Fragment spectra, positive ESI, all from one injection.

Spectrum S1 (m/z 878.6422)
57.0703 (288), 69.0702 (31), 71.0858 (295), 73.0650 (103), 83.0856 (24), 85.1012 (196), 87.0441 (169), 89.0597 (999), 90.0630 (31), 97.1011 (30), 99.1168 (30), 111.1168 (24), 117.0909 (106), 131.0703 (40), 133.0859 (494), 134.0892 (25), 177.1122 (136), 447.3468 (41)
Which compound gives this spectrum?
Assigned ions: 177.1122 C8H17O4+, 89.0597 C4H9O2+, 87.0441 C4H7O2+, 85.1012 C6H13+, 71.0858 C5H11+, 57.0703 C4H9+. [M+NH4]+ of C43H88O16; a weak lead is CCCCCCCCCCCCCOCCOCCOCCOCCOCCOCCOCCOCCOCCOCCOCCOCCOCCOCCOCCO or something close to it. Likely class: Organooxygen compounds. Confidence 0.51. Retention 4.6 min.
Structure candidates for C43H88O16 [M+NH4]+, most likely first: CCCCCCCCCCCCCOCCOCCOCCOCCOCCOCCOCCOCCOCCOCCOCCOCCOCCOCCOCCO, p=0.28; CC(C)CCCCCCCCCCOCCOCCOCCOCCOCCOCCOCCOCCOCCOCCOCCOCCOCCOCCOCCO, p=0.07; not listed, p=0.65

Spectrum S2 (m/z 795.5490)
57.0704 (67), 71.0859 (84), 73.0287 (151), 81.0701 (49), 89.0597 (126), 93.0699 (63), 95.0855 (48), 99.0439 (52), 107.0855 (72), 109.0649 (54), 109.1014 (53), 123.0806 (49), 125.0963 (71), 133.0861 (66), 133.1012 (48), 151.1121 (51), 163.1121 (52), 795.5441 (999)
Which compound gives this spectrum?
Best ion formula, uncertain: C39H80NaO14+. This ion alone may not settle the call. Confidence 0.70. Retention 4.7 min.

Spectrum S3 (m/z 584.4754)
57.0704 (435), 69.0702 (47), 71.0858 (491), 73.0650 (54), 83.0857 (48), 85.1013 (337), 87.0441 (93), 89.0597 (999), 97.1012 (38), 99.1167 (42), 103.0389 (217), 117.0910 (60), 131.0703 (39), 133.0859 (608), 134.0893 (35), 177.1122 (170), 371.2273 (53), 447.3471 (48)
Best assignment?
Peaks explained: 89.0597 C4H9O2+, 71.0858 C5H11+. [M+NH4]+ of C30H62O9; a weak lead is CCCCCCCCCCCCCCOCCOCCOCCOCCOCCOCCOCCOCCO or something close to it. Likely class: Organooxygen compounds. Confidence 0.51. Retention 4.7 min.
Structure candidates for C30H62O9 [M+NH4]+, most likely first: CCCCCCCCCCCCCCOCCOCCOCCOCCOCCOCCOCCOCCO, p=0.51; not listed, p=0.49

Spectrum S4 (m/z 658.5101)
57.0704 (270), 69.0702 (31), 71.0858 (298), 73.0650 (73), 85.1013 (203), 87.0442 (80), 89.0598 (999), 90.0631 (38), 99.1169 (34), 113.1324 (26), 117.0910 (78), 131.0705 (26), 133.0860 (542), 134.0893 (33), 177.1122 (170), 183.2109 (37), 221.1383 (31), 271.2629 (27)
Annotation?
Peaks explained: 89.0598 C4H9O2+, 71.0858 C5H11+, 57.0704 C4H9+. [M+NH4]+ of C33H68O11; a weak lead is C13-Alcohol-10-ethoxylate, CCCCCCCCCCCCCOCCOCCOCCOCCOCCOCCOCCOCCOCCOCCO or something close to it. Likely class: Organooxygen compounds. Confidence 0.53. Retention 4.7 min.
Structure candidates for C33H68O11 [M+NH4]+, most likely first: C13-Alcohol-10-ethoxylate, CCCCCCCCCCCCCOCCOCCOCCOCCOCCOCCOCCOCCOCCOCCO, p=0.38; CC(C)CCCCCCCCCCOCCOCCOCCOCCOCCOCCOCCOCCOCCOCCO, p=0.04; not listed, p=0.58

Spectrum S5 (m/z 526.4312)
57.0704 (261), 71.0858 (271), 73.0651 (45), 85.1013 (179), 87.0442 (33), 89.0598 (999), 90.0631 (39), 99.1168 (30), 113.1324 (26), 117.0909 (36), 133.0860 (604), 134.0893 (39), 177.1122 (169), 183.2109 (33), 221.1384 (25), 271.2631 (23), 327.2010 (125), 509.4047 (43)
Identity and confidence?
Fragment formulas: 85.1013 C6H13+, 71.0858 C5H11+, 57.0704 C4H9+. [M+NH4]+ of C27H56O8; a weak lead is CCCCCCCCCCCCCOCCOCCOCCOCCOCCOCCOCCO or something close to it. Likely class: Organooxygen compounds. Confidence 0.69. Retention 4.7 min.
Structure candidates for C27H56O8 [M+NH4]+, most likely first: CCCCCCCCCCCCCOCCOCCOCCOCCOCCOCCOCCO, p=0.69; CC(C)CCCCCCCCCCOCCOCCOCCOCCOCCOCCOCCO, p=0.04; not listed, p=0.27

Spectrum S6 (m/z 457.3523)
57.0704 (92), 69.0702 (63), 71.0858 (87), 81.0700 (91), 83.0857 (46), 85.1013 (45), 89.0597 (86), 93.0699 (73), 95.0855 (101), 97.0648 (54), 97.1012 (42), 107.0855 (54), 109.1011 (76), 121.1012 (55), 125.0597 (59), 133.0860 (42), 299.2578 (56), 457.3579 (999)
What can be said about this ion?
Low-mass fragments fit 95.0855 C7H11+, 89.0597 C4H9O2+, 81.0700 C6H9+, 71.0858 C5H11+, 57.0704 C4H9+. Tentative formulas, best first: C26H49O6+ (score 0.58, explains 100%). The first would be C26H48O6 as [M+H]+. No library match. Retention 4.7 min.

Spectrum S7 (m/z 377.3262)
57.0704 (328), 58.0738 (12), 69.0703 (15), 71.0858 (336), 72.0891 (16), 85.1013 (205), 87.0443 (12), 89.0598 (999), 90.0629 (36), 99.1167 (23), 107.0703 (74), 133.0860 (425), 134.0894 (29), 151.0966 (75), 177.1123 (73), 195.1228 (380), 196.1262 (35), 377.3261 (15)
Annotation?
Fragment formulas: 195.1228 C8H19O5+, 151.0966 C6H15O4+, 107.0703 C4H11O3+, 85.1013 C6H13+, 71.0858 C5H11+, 57.0704 C4H9+. C21H45O5+; most likely C21H44O5 as [M+H]+. No structure assigned. Confidence 0.75. Retention 4.7 min.
Structure candidates for C21H44O5 [M+H]+, most likely first: 2-[2-[2-(2-tridecoxyethoxy)ethoxy]ethoxy]ethanol, CCCCCCCCCCCCCOCCOCCOCCOCCO, p=0.44; not listed, p=0.56

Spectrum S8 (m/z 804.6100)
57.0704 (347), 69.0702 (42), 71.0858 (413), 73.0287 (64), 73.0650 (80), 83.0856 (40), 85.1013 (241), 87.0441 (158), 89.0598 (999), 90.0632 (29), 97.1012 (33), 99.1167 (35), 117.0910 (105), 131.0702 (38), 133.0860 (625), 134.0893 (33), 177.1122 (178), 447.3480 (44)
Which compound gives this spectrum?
Main product ions: 177.1122 C8H17O4+, 89.0598 C4H9O2+, 87.0441 C4H7O2+, 85.1013 C6H13+, 71.0858 C5H11+, 57.0704 C4H9+. [M+NH4]+ of C40H82O14; a weak lead is CCCCCCCCCCCCCCOCCOCCOCCOCCOCCOCCOCCOCCOCCOCCOCCOCCOCCO or something close to it. Likely class: Organooxygen compounds. Confidence 0.52. Retention 4.8 min.
Structure candidates for C40H82O14 [M+NH4]+, most likely first: CCCCCCCCCCCCCCOCCOCCOCCOCCOCCOCCOCCOCCOCCOCCOCCOCCOCCO, p=0.37; not listed, p=0.63

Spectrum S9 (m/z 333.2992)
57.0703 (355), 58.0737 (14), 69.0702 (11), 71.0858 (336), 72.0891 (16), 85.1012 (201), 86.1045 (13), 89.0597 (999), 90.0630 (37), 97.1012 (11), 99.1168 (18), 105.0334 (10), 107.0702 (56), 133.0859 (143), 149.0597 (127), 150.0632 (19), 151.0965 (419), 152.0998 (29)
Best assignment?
Assigned ions: 151.0965 C6H15O4+, 85.1012 C6H13+, 71.0858 C5H11+, 57.0703 C4H9+. [M+H]+ of C19H40O4; a weak lead is 2-[2-(2-tridecoxyethoxy)ethoxy]ethanol, CCCCCCCCCCCCCOCCOCCOCCO or something close to it. Likely class: Organooxygen compounds. Confidence 0.65. Retention 4.8 min.
Structure candidates for C19H40O4 [M+H]+, most likely first: 2-[2-(2-tridecoxyethoxy)ethoxy]ethanol, CCCCCCCCCCCCCOCCOCCOCCO, p=0.65; 2-[2-[2-(11-methyldodecoxy)ethoxy]ethoxy]ethanol, CC(C)CCCCCCCCCCOCCOCCOCCO, p=0.04; not listed, p=0.31

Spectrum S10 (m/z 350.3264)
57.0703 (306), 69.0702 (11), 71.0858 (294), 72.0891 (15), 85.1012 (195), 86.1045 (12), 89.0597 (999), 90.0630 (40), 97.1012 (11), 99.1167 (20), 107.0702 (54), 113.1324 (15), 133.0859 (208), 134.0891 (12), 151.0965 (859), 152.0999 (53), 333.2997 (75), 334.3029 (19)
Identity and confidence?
Main product ions: 333.2997 C19H41O4+, 151.0965 C6H15O4+, 107.0702 C4H11O3+, 85.1012 C6H13+, 71.0858 C5H11+, 57.0703 C4H9+. [M+NH4]+ of C19H40O4; a weak lead is 2-[2-(2-tridecoxyethoxy)ethoxy]ethanol, CCCCCCCCCCCCCOCCOCCOCCO or something close to it. Likely class: Organooxygen compounds. Confidence 0.59. Retention 4.8 min.
Structure candidates for C19H40O4 [M+NH4]+, most likely first: 2-[2-(2-tridecoxyethoxy)ethoxy]ethanol, CCCCCCCCCCCCCOCCOCCOCCO, p=0.59; 2-[2-[2-(11-methyldodecoxy)ethoxy]ethoxy]ethanol, CC(C)CCCCCCCCCCOCCOCCOCCO, p=0.07; not listed, p=0.34

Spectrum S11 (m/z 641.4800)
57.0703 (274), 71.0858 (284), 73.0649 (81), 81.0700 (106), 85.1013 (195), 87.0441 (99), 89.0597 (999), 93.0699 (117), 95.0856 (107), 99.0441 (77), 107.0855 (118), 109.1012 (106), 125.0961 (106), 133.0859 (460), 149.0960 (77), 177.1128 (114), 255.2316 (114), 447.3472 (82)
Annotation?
Main product ions: 89.0597 C4H9O2+, 71.0858 C5H11+. C33H69O11+; most likely C33H68O11 as [M+H]+. No structure assigned. Confidence 0.73. Retention 4.8 min.
Structure candidates for C33H68O11 [M+H]+, most likely first: C13-Alcohol-10-ethoxylate, CCCCCCCCCCCCCOCCOCCOCCOCCOCCOCCOCCOCCOCCOCCO, p=0.26; not listed, p=0.74

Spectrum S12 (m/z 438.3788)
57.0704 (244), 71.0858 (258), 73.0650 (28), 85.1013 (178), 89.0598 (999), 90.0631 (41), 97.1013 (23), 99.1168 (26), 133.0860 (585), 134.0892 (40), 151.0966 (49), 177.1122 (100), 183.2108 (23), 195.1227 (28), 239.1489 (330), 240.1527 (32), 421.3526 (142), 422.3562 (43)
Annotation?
Losses from the precursor: NH3 to 421.3526. Assigned ions: 239.1489 C10H23O6+, 71.0858 C5H11+, 57.0704 C4H9+. C23H52NO6+; most likely C23H48O6 as [M+NH4]+. No structure assigned. Likely class: Organooxygen compounds. Confidence 0.90. Retention 4.8 min.
Structure candidates for C23H48O6 [M+NH4]+, most likely first: 2-[2-[2-[2-(2-tridecoxyethoxy)ethoxy]ethoxy]ethoxy]ethanol, CCCCCCCCCCCCCOCCOCCOCCOCCOCCO, p=0.30; CCCCCCCCCCCC(C)OCCOCCOCCOCCOCCO (in silico), p=0.07; not listed, p=0.63

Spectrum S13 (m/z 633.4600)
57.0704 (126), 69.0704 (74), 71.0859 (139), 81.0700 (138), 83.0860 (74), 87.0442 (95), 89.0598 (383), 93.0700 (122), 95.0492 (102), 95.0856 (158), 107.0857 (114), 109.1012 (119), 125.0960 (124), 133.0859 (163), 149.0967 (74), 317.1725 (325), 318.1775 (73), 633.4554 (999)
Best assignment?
C32H66NaO10+; most likely C32H66O10 as [M+Na]+. No structure assigned. This ion alone may not settle the call. Confidence 0.78. Retention 4.8 min.

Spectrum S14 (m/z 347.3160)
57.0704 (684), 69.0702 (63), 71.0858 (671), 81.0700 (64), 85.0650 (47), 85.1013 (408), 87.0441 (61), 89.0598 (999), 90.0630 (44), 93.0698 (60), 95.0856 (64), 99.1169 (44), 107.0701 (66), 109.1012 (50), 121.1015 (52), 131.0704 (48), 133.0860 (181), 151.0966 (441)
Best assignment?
Fragment formulas: 151.0966 C6H15O4+, 71.0858 C5H11+, 57.0704 C4H9+. Best ion formula, uncertain: C20H43O4+. Confidence 0.70. Retention 4.9 min.
Structure candidates for C20H42O4 [M+H]+, most likely first: 2-[2-(2-tetradecoxyethoxy)ethoxy]ethanol, CCCCCCCCCCCCCCOCCOCCOCCO, p=0.43; not listed, p=0.57

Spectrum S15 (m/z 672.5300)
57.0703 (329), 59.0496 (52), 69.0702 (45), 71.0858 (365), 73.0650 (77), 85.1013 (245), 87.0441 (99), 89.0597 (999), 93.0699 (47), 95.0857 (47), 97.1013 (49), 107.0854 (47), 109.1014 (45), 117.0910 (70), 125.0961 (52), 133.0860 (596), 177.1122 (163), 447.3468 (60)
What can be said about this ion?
Assigned ions: 177.1122 C8H17O4+, 89.0597 C4H9O2+, 87.0441 C4H7O2+, 85.1013 C6H13+, 71.0858 C5H11+, 57.0703 C4H9+. [M+NH4]+ of C34H70O11; a weak lead is CCCCCCCCCCCCCCOCCOCCOCCOCCOCCOCCOCCOCCOCCOCCO or something close to it. Likely class: Organooxygen compounds. Confidence 0.58. Retention 4.9 min.
Structure candidates for C34H70O11 [M+NH4]+, most likely first: CCCCCCCCCCCCCCOCCOCCOCCOCCOCCOCCOCCOCCOCCOCCO, p=0.58; not listed, p=0.42

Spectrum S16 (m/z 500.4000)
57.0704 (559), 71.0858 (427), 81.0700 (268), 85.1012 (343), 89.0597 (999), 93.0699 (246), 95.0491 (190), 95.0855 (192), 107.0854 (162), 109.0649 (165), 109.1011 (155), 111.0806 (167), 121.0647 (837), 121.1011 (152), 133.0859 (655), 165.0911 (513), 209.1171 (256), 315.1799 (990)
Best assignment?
Low-mass fragments fit 89.0597 C4H9O2+, 85.1012 C6H13+, 81.0700 C6H9+, 71.0858 C5H11+, 57.0704 C4H9+. No confident formula. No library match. Retention 5.0 min.

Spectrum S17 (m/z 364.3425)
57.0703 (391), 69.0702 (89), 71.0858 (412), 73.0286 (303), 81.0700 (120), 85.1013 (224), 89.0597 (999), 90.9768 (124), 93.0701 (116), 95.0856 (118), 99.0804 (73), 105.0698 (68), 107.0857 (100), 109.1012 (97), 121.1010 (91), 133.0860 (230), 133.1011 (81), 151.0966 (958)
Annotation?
[M+NH4]+ of C20H42O4; a weak lead is 2-[2-(2-tetradecoxyethoxy)ethoxy]ethanol, CCCCCCCCCCCCCCOCCOCCOCCO or something close to it. Likely class: Organooxygen compounds. Confidence 0.67. Retention 5.0 min.
Structure candidates for C20H42O4 [M+NH4]+, most likely first: 2-[2-(2-tetradecoxyethoxy)ethoxy]ethanol, CCCCCCCCCCCCCCOCCOCCOCCO, p=0.67; not listed, p=0.33

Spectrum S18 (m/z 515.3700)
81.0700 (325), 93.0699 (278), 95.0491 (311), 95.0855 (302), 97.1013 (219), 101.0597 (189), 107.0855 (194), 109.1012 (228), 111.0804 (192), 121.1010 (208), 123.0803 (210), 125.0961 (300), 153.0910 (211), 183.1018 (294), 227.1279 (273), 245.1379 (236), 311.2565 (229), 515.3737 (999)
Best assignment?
Best ion formula, uncertain: C32H51O5+. This scan alone may not settle the call. Confidence 0.79. Retention 5.0 min.

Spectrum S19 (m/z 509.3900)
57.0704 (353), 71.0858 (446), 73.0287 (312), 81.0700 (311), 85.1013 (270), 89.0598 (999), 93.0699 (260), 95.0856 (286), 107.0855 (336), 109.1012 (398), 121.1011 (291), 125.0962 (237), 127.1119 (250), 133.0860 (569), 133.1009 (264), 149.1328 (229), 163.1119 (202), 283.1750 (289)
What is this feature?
Low-mass fragments fit 109.1012 C8H13+, 107.0855 C8H11+, 89.0598 C4H9O2+, 71.0858 C5H11+, 57.0704 C4H9+. No confident formula. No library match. Retention 5.0 min.

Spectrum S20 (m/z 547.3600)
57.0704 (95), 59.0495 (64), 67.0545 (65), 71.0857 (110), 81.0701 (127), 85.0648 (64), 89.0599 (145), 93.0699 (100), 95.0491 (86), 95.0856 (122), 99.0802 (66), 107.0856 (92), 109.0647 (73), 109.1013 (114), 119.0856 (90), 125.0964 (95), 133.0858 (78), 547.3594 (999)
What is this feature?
Best ion formula, uncertain: C30H52NaO7+. This ion alone may not settle the call. Confidence 0.61. Retention 5.1 min.

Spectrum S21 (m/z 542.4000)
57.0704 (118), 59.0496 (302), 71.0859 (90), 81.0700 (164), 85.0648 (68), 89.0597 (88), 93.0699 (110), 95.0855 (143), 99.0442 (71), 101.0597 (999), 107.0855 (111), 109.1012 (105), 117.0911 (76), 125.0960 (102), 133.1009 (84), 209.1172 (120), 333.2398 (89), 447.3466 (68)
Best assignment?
Best ion formula, uncertain: C30H56NO7+. The call may need more than this one scan. Confidence 0.52. Retention 5.1 min.

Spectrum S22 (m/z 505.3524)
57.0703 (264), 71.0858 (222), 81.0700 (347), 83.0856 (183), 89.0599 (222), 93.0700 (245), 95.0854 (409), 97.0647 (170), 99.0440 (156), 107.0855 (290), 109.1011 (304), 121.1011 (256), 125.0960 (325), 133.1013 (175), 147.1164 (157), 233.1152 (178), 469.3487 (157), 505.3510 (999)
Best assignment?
C28H50NaO6+; most likely C28H50O6 as [M+Na]+. No structure assigned. This ion alone may not settle the call. Confidence 0.78. Retention 5.1 min.

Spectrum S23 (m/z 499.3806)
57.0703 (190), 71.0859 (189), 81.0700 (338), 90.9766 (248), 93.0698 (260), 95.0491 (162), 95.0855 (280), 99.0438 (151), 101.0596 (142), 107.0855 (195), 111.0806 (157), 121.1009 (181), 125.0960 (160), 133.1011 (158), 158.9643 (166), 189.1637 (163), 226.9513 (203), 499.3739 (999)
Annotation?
Best ion formula, uncertain: C32H51O4+. This scan alone may not settle the call. Confidence 0.78. Retention 5.1 min.

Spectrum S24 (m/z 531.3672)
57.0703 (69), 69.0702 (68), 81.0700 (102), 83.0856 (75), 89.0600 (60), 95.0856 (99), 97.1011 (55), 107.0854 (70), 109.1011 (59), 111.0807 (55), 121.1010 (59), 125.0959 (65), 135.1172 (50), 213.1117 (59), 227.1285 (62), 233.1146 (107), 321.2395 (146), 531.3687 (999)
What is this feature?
C27H56KO7+; most likely C27H56O7 as [M+K]+. No structure assigned. This ion alone may not settle the call. Confidence 0.71. Retention 5.2 min.

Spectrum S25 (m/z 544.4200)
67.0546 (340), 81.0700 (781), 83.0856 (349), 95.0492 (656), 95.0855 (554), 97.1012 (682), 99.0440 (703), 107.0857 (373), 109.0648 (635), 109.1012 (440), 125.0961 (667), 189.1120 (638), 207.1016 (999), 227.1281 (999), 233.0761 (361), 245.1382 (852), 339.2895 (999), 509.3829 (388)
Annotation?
Losses from the precursor: H2O + NH3 to 509.3829. Main product ions: 339.2895 C21H39O3+, 227.1281 C12H19O4+, 207.1016 C12H15O3+. Best ion formula, uncertain: C30H58NO7+. Retention 5.3 min.

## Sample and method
Organism or sample type: Homo sapiens
MS platform: Q Exactive
Time: day 3
Method: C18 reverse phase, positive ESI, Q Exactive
Extract: ethanol-water (9:1)
Material: oral cavity swab
MassIVE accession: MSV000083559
